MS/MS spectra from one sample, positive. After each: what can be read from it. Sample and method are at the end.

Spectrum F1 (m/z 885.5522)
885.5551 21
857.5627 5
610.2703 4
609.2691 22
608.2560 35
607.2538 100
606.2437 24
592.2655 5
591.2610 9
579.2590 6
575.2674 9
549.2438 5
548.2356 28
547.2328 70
C55H73N4O6+; most likely C55H72N4O6 as [M+H]+. No structure assigned. Likely class: Tetrapyrroles and derivatives. Observed at 11.4 min.
Assigned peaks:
- 547.2328 = C33H31N4O4+
- 575.2674 = C35H35N4O4+
- 579.2590 = C34H35N4O5+
- 591.2610 = C35H35N4O5+
- 606.2437 = C35H34N4O6+•
- 607.2538 = C35H35N4O6+
- 609.2691 = C35H37N4O6+
- 885.5551 = C55H73N4O6+ precursor
Chance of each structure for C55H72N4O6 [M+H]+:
- C=CC1=C(C)C2=NC1=CC1=NC(=C(CC)C1=CO)C=c1[nH]c3c(c1C)C(=O)C(C(=O)OC)C=3C1=NC(=C2)C(C)C1CCC(=O)OCC=C(C)CCCC(C)CCCC(C)CCCC(C)C: 0.30
- C=CC1=C(C)C2=NC1=CC1=NC(=CC3=NC4=C(C5=NC(=C2)C(C)C5CCC(=O)OCC=C(C)CCCC(C)CCCC(C)CCCC(C)C)C(O)(C(=O)OC)C(=O)C4=C3C)C(CC)=C1C: 0.07
- C=CC1=C2C=C3N=C(C=c4[nH]c5c(c4C)C(=O)C(C(=O)OC)C=5C4=NC(=CC(=N2)C1=CO)C(C)C4CCC(=O)OCC=C(C)CCCC(C)CCCC(C)CCCC(C)C)C(CC)=C3C: 0.04
- something else: 0.59

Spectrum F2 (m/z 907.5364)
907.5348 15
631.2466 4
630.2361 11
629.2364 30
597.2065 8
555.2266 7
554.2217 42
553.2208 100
Best ion formula, uncertain: C55H72N4NaO6+. Observed at 11.4 min.
Chance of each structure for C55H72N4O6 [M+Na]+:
- Pheophytin-b, C=Cc1c(C)c2cc3nc(c4c5[nH]c(cc6nc(cc1[nH]2)C(C=O)=C6CC)c(C)c5C(=O)C4C(=O)OC)C(CCC(=O)OCC=C(C)CCCC(C)CCCC(C)CCCC(C)C)C3C: 0.13
- something else: 0.87

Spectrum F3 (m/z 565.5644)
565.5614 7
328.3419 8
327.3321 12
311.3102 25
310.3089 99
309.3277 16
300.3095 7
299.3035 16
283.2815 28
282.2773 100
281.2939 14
The ion is C36H73N2O2+. This scan alone may not settle the call. Observed at 11.5 min.

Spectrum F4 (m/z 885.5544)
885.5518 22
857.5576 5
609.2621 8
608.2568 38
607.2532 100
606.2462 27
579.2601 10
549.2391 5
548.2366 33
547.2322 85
C55H73N4O6+; most likely C55H72N4O6 as [M+H]+. No structure assigned. Likely class: Tetrapyrroles and derivatives. Observed at 11.5 min.
Assigned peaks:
- 547.2322 = C33H31N4O4+
- 579.2601 = C34H35N4O5+
- 606.2462 = C35H34N4O6+•
- 607.2532 = C35H35N4O6+
- 857.5576 = C54H73N4O5+ loss of CO
- 885.5518 = C55H73N4O6+ precursor
Chance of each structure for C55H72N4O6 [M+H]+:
- C=CC1=C(C)C2=NC1=CC1=NC(=C(CC)C1=CO)C=c1[nH]c3c(c1C)C(=O)C(C(=O)OC)C=3C1=NC(=C2)C(C)C1CCC(=O)OCC=C(C)CCCC(C)CCCC(C)CCCC(C)C: 0.30
- C=CC1=C(C)C2=NC1=CC1=NC(=CC3=NC4=C(C5=NC(=C2)C(C)C5CCC(=O)OCC=C(C)CCCC(C)CCCC(C)CCCC(C)C)C(O)(C(=O)OC)C(=O)C4=C3C)C(CC)=C1C: 0.07
- C=CC1=C2C=C3N=C(C=c4[nH]c5c(c4C)C(=O)C(C(=O)OC)C=5C4=NC(=CC(=N2)C1=CO)C(C)C4CCC(=O)OCC=C(C)CCCC(C)CCCC(C)CCCC(C)C)C(CC)=C3C: 0.04
- something else: 0.59

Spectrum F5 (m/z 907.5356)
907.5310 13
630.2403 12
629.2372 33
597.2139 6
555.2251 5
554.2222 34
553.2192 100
Best ion formula, uncertain: C55H72N4NaO6+. Observed at 11.5 min.
Assigned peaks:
- 553.2192 = C33H30N4NaO3+
- 907.5310 = C55H72N4NaO6+ precursor
Chance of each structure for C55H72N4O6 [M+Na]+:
- Pheophytin-b, C=Cc1c(C)c2cc3nc(c4c5[nH]c(cc6nc(cc1[nH]2)C(C=O)=C6CC)c(C)c5C(=O)C4C(=O)OC)C(CCC(=O)OCC=C(C)CCCC(C)CCCC(C)CCCC(C)C)C3C: 0.13
- something else: 0.87

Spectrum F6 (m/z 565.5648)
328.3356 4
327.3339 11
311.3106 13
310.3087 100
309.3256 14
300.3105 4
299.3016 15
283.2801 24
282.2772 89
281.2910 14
The ion is C36H73N2O2+. This scan alone may not settle the call. Observed at 11.5 min.

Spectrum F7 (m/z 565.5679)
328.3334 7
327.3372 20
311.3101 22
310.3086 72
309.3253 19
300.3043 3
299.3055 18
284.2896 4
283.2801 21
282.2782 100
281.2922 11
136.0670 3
[M+H]+ of C36H72N2O2; probably N-[2-(hexadecanoylamino)ethyl]octadecanamide, CCCCCCCCCCCCCCCCCC(=O)NCCNC(=O)CCCCCCCCCCCCCCC or a near isomer. Likely class: Fatty Acyls. Observed at 11.5 min.
Assigned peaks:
- 282.2782 = C18H36NO+
- 299.3055 = C18H39N2O+
- 309.3253 = C20H41N2+
- 310.3086 = C20H40NO+
- 327.3372 = C20H43N2O+
Chance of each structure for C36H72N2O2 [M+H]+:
- N-[2-(hexadecanoylamino)ethyl]octadecanamide, CCCCCCCCCCCCCCCCCC(=O)NCCNC(=O)CCCCCCCCCCCCCCC: 0.73
- something else: 0.27

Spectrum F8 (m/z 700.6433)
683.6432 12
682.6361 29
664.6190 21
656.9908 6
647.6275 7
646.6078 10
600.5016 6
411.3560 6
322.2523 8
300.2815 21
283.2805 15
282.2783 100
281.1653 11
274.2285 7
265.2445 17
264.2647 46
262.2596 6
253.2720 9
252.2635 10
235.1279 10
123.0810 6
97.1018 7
Tentatively the lipid Cer 42:0;O5 (C42H85NO6, [M+H]+). Observed at 11.5 min.
Assigned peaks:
- 97.1018 = C7H13+
- 123.0810 = C8H11O+
- 282.2783 = C18H36NO+
- 300.2815 = C22H36+•
- 682.6361 = C42H84NO5+ loss of H2O

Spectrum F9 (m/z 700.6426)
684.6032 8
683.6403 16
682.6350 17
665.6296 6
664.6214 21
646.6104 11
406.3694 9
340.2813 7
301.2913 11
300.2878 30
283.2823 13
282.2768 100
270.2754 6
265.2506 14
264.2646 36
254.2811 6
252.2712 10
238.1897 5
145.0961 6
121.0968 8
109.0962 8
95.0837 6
The ion is C42H86NO6+. This scan alone may not settle the call. Observed at 11.6 min.

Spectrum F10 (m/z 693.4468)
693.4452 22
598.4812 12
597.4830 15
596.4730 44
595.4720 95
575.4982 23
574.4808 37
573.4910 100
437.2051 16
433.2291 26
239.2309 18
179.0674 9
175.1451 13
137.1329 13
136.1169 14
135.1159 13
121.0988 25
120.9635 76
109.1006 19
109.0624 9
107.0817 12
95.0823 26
The ion is C37H67NaO8P+. Observed at 11.9 min.

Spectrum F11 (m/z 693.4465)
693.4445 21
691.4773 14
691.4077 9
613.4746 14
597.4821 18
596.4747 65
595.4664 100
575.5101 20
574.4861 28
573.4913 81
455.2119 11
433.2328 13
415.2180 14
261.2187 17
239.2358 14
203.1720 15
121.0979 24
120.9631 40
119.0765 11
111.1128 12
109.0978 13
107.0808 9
C37H67NaO8P+; most likely C37H67O8P as [M+Na]+. No structure assigned. This scan alone may not settle the call. Observed at 11.9 min.
Assigned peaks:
- 239.2358 = C16H31O+
- 261.2187 = C16H30NaO+
- 595.4664 = C37H64NaO4+ loss of H3PO4
- 596.4747 = C37H65NaO4+•
- 597.4821 = C37H66NaO4+ loss of HO4P
- 693.4445 = C37H67NaO8P+ precursor

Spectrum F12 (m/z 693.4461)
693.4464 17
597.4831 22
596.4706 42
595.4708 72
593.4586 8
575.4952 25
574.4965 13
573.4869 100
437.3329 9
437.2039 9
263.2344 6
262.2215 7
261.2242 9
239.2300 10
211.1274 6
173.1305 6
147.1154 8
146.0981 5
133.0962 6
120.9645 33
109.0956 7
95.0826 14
Probably PA 34:3, C37H67O8P, as [M+Na]+. This scan alone may not settle the call. Observed at 11.9 min.
Assigned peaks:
- 263.2344 = C16H32NaO+
- 437.2039 = C21H35NaO6P+
- 573.4869 = C35H66NaO4+
- 595.4708 = C37H64NaO4+ loss of H3PO4
- 597.4831 = C37H66NaO4+ loss of HO4P
- 693.4464 = C37H67NaO8P+ precursor

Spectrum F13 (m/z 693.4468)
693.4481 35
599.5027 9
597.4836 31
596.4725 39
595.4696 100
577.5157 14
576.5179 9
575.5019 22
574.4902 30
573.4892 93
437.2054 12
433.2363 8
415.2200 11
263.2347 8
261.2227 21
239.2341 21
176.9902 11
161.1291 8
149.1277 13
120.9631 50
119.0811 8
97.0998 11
The ion is C37H67NaO8P+. This scan alone may not settle the call. Observed at 12.1 min.

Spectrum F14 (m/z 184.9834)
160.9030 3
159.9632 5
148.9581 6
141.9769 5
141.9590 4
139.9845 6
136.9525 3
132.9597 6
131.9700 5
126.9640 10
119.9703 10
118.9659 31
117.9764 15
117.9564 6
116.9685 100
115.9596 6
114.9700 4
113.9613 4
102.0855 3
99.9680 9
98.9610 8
Likely inorganic or metal-containing ion. Observed at 12.4 min.

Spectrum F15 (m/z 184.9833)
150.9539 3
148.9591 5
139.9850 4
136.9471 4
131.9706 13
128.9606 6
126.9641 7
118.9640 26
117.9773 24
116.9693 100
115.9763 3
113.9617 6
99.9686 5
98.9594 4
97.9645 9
Likely inorganic or metal-containing ion. Observed at 12.4 min.

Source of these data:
Sample origin: Atta texana
MS platform: maXis
Study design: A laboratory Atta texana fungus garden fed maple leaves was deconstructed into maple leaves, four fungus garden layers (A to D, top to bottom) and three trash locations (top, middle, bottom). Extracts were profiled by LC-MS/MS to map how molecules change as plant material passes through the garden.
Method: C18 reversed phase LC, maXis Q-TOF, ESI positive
Setting: fungus garden layer A
Extract: dichloromethane-methanol (2:1)
Material: fungus garden
Title: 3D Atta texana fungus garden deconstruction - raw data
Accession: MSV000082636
